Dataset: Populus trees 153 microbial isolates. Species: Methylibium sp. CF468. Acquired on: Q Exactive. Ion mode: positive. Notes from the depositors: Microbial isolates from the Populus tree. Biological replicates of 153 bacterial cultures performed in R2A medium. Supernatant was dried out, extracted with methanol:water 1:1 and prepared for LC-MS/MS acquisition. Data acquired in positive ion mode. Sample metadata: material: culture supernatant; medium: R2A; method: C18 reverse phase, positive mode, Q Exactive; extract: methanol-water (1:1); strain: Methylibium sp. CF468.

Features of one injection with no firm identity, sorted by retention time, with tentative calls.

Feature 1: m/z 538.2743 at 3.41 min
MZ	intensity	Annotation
229.1550	100	C11H21N2O3+
538.2739	73	C26H40N3O9+ precursor
136.0759	27
243.1343	24	C11H19N2O4+
250.1076	19	C13H16NO4+
418.2343	14	C22H32N3O5+ loss of C4H8O4
213.1236	12	C10H17N2O3+
278.1026	10	C14H16NO5+
376.1372	9
259.1449	7	C15H19N2O2+
197.1286	7	C10H17N2O2+
212.0923	6	C10H14NO4+
162.0914	6	C10H12NO+
132.1021	6	C6H14NO2+
Annotation: Tentative composition C26H40N3O9+. This scan alone may not settle the call.

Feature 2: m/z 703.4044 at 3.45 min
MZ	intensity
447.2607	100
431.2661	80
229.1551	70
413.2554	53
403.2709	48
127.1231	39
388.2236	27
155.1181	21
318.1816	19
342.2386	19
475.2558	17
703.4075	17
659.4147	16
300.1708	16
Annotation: Losses from the precursor: CO2 to 659.4147. Low-mass fragments fit 155.1181 C8H15N2O+, 127.1231 C7H15N2+.

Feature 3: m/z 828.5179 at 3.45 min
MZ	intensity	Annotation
133.0861	100	C6H13O3+
177.1123	21	C8H17O4+
325.1765	15
229.1551	13
129.1025	12
213.1239	11
212.0918	10	C10H14NO4+
120.0811	10
136.0757	9
175.0965	7	C8H15O4+
413.1735	7
226.1191	7
775.6320	7
131.0708	7	C6H11O3+
Annotation: Tentative composition C36H78NO19+. This scan alone may not settle the call.
Possible structures for C36H74O19 [M+NH4]+ (probability): OCCOCCOCCOCCOCCOCCOCCOCCOCCOCCOCCOCCOCCOCCOCCOCCOCCOCCO 27%; none of these 73%
